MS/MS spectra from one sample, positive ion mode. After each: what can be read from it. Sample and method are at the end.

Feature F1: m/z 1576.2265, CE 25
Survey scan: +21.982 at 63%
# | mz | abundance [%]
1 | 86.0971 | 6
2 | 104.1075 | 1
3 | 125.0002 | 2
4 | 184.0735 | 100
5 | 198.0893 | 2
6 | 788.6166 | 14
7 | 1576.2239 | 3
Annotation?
Lipid PC 36:1 (C44H86NO8P, [2M+H]+); chains and positions are not fixed. Another ion of the same compound would help confirm this. Retention time: 10.6 min.
Peak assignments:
86.0971 C5H12N+
184.0735 C5H15NO4P+
1576.2239 C88H173N2O16P2+ (precursor)

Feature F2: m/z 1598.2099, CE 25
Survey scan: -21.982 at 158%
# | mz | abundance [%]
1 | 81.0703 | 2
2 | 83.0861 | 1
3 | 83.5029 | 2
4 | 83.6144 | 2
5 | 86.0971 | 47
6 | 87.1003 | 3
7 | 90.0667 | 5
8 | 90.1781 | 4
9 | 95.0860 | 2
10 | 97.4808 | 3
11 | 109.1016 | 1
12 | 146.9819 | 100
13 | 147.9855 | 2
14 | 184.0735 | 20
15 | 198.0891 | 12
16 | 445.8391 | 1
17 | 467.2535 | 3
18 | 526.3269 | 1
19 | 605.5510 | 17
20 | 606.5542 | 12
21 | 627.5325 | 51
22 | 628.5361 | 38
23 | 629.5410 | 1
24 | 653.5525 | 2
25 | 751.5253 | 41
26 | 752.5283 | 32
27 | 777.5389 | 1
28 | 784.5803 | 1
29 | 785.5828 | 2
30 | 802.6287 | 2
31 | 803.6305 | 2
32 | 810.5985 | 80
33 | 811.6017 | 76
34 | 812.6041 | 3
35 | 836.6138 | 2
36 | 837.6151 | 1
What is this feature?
The ion is C88H172N2NaO16P2+. Another ion of the same compound would help confirm this. Some main peaks are unassigned, so the spectrum may be mixed. Retention time: 10.6 min.

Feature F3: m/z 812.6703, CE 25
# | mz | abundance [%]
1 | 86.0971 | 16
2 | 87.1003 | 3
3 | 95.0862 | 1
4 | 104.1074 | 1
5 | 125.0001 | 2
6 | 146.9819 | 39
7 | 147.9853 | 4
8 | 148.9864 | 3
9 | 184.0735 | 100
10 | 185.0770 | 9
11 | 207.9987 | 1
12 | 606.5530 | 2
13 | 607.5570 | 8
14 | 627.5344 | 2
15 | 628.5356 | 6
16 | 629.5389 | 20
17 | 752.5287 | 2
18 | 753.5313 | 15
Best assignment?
Likely the lipid SM 42:3;O2 (C47H91N2O6P, [M+H]+). What was isolated is the M+1 isotope of that ion. The spectrum may be mixed. Retention time: 10.6 min.

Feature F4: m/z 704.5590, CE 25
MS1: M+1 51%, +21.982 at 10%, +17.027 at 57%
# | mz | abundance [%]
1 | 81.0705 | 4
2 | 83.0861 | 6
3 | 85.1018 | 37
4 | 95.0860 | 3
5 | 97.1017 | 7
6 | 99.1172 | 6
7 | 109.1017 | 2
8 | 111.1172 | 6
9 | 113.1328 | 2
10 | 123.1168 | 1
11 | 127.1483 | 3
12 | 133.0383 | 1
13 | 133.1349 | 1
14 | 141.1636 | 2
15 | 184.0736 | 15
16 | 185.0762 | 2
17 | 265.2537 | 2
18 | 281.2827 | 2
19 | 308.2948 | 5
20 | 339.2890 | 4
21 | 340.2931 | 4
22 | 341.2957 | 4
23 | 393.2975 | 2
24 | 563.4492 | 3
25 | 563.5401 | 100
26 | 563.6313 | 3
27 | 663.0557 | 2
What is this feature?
The ion is C39H79NO7P+. Retention time: 10.7 min.

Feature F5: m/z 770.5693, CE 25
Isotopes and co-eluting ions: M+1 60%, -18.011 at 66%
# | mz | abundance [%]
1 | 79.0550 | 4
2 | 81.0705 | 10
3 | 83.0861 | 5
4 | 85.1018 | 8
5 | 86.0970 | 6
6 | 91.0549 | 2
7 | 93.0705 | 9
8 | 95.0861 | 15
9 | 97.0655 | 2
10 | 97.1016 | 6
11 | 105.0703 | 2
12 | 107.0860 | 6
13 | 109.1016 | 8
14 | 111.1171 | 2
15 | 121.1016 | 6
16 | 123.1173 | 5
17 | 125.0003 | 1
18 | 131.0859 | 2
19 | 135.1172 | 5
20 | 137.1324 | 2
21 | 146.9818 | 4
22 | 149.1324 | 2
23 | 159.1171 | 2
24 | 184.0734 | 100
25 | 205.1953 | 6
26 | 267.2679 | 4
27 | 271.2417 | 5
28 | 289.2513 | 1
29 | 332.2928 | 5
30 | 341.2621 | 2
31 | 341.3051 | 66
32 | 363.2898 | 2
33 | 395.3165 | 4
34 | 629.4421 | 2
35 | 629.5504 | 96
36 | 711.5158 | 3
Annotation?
The ion is C43H81NO8P+. Retention time: 10.7 min.

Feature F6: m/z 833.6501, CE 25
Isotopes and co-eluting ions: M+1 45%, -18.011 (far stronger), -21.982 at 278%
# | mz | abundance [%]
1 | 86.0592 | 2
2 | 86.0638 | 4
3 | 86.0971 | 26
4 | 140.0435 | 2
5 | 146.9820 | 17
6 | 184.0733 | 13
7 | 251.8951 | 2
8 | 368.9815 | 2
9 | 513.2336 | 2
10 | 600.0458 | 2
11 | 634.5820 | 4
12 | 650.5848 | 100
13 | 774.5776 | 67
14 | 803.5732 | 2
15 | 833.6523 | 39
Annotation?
The ion is C47H91N2NaO6P+. Retention time: 10.7 min.

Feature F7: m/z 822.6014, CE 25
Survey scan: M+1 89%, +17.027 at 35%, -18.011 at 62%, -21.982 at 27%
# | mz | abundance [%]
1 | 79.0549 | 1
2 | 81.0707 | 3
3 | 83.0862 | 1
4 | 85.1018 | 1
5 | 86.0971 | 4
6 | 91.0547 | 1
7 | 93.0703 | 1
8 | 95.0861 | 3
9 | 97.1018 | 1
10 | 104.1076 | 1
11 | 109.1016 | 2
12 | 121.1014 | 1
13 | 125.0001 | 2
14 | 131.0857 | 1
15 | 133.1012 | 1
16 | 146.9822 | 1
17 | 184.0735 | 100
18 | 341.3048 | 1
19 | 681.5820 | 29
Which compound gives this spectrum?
Best ion formula, uncertain: C47H85NO8P+. Retention time: 10.7 min.
Peak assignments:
86.0971 C5H12N+
184.0735 C5H15NO4P+

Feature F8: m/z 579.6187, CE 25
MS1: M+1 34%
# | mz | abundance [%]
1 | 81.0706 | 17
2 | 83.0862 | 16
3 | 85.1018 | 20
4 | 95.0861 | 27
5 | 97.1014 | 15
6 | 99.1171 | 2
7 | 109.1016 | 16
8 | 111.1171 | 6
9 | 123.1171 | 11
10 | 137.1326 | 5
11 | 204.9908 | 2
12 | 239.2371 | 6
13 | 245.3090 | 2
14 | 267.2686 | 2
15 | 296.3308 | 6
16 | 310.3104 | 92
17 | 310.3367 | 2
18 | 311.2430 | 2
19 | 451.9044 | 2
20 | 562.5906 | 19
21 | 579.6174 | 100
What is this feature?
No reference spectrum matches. Formula: undetermined. Low-mass fragments fit 137.1326 C10H17+, 123.1171 C9H15+, 111.1171 C8H15+, 109.1016 C8H13+, 97.1014 C7H13+, 95.0861 C7H11+, 85.1018 C6H13+, 83.0862 C6H11+, 81.0706 C6H9+. Retention time: 10.8 min.

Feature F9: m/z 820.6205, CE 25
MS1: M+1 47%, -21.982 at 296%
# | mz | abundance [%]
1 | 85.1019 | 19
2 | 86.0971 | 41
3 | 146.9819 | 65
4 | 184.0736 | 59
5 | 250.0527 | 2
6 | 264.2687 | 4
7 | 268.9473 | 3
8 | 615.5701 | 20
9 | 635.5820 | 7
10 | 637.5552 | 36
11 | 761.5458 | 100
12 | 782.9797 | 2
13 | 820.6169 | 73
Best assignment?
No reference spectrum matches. Formula: undetermined. Low-mass fragments fit 86.0971 C5H12N+, 85.1019 C6H13+. Retention time: 10.8 min.

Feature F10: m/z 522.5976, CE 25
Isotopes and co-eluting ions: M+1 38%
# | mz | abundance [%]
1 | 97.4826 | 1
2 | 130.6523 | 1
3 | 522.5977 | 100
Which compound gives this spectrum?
Best ion formula, uncertain: C36H76N+. This scan alone may not settle the call. Retention time: 10.9 min.

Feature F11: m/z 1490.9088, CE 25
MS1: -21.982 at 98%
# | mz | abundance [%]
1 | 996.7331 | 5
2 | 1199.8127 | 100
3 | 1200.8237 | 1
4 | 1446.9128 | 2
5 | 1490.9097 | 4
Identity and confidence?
Likely formula C73H133N3O26 ([M+Na]+, ion C73H133N3NaO26+). Retention time: 10.9 min.
Structure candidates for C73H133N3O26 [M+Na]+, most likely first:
GM2 d18:1/24:0, CCCCCCCCCCCCCC=CC(O)C(COC1OC(CO)C(OC2OC(CO)C(OC3OC(CO)C(O)C(O)C3NC(C)=O)C(OC3(C(=O)O)CC(O)C(NC(C)=O)C(C(O)C(O)CO)O3)C2O)C(O)C1O)NC(=O)CCCCCCCCCCCCCCCCCCCCCCC: 15%
GM2 d20:1/22:0, CCCCCCCCCCCCCCCC=CC(O)C(COC1OC(CO)C(OC2OC(CO)C(OC3OC(CO)C(O)C(O)C3NC(C)=O)C(OC3(C(=O)O)CC(O)C(NC(C)=O)C(C(O)C(O)CO)O3)C2O)C(O)C1O)NC(=O)CCCCCCCCCCCCCCCCCCCCC: 4%
something else: 81%

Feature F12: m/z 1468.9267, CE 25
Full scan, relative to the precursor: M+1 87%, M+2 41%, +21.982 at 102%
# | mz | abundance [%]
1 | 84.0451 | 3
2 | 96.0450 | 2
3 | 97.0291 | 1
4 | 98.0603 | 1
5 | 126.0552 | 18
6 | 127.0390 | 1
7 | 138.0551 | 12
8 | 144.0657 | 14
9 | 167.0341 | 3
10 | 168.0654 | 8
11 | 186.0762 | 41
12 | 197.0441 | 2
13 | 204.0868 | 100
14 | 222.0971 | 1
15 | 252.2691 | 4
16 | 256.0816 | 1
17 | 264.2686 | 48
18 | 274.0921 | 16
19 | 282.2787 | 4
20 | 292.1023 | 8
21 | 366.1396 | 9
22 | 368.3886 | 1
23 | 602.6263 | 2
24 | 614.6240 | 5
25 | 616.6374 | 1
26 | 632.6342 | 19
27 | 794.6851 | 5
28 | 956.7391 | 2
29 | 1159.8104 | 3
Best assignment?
Tentatively GM2 d18:1/24:0, CCCCCCCCCCCCCC=CC(O)C(COC1OC(CO)C(OC2OC(CO)C(OC3OC(CO)C(O)C(O)C3NC(C)=O)C(OC3(C(=O)O)CC(O)C(NC(C)=O)C(C(O)C(O)CO)O3)C2O)C(O)C1O)NC(=O)CCCCCCCCCCCCCCCCCCCCCCC or a related isomer (C73H133N3O26, [M+H]+). Retention time: 10.9 min.
Peak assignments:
126.0552 C6H8NO2+
138.0551 C7H8NO2+
144.0657 C6H10NO3+
168.0654 C8H10NO3+
186.0762 C8H12NO4+
204.0868 C8H14NO5+
Structure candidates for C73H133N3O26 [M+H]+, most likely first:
GM2 d18:1/24:0, CCCCCCCCCCCCCC=CC(O)C(COC1OC(CO)C(OC2OC(CO)C(OC3OC(CO)C(O)C(O)C3NC(C)=O)C(OC3(C(=O)O)CC(O)C(NC(C)=O)C(C(O)C(O)CO)O3)C2O)C(O)C1O)NC(=O)CCCCCCCCCCCCCCCCCCCCCCC: 37%
something else: 63%

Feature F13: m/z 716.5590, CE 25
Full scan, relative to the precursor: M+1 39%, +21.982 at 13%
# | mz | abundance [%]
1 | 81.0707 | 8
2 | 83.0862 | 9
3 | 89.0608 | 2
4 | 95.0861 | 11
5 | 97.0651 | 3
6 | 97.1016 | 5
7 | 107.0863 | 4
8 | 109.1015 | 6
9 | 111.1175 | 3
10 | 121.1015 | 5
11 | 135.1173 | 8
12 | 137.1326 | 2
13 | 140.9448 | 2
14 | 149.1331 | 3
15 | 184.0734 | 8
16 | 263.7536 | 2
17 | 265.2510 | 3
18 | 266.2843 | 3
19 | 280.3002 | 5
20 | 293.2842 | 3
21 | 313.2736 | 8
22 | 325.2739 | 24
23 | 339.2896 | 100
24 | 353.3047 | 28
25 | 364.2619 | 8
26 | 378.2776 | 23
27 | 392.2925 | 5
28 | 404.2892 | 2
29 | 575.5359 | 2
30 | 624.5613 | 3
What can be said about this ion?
The ion is C40H79NO7P+. Retention time: 10.9 min.

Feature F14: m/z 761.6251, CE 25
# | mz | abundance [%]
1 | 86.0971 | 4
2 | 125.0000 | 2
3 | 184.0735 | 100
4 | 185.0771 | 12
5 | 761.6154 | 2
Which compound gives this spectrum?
Likely the lipid PC O-35:1 (C43H86NO7P, [M+H]+). What was isolated is the M+1 isotope of that ion. The spectrum may be mixed. Retention time: 10.9 min.

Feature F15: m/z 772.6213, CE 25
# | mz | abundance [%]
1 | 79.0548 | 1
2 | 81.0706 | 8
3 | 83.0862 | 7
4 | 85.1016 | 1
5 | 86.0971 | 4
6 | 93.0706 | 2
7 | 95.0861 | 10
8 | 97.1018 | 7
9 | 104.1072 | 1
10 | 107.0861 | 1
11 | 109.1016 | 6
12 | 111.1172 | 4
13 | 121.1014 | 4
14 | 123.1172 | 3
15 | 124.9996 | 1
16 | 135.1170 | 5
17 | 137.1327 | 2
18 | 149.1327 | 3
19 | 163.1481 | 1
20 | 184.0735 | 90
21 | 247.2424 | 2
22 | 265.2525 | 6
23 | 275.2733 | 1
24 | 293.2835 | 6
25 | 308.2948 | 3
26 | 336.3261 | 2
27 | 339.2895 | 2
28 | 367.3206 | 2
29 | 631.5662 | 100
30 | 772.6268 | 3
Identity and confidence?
The ion is C44H87NO7P+. Class: Glycerophospholipids. This scan alone may not settle the call. The spectrum may be mixed. Retention time: 11.0 min.
Peak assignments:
81.0706 C6H9+
83.0862 C6H11+
86.0971 C5H12N+
95.0861 C7H11+
97.1018 C7H13+
109.1016 C8H13+
121.1014 C9H13+
135.1170 C10H15+
184.0735 C5H15NO4P+
772.6268 C44H87NO7P+ (precursor)

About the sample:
MS platform: Thermo Q Exactive Orbitrap
Method: positive ion mode
Run type: pooled QC
This injection: chromatography: Reversed phase; ACQUITY UPLC CSH C18 (150 x 2.1mm,1.7um); sample source: Renal cancer cells (RCC4) Factor Value[Ion; material: Renal cancer cells (RCC4)
Dataset: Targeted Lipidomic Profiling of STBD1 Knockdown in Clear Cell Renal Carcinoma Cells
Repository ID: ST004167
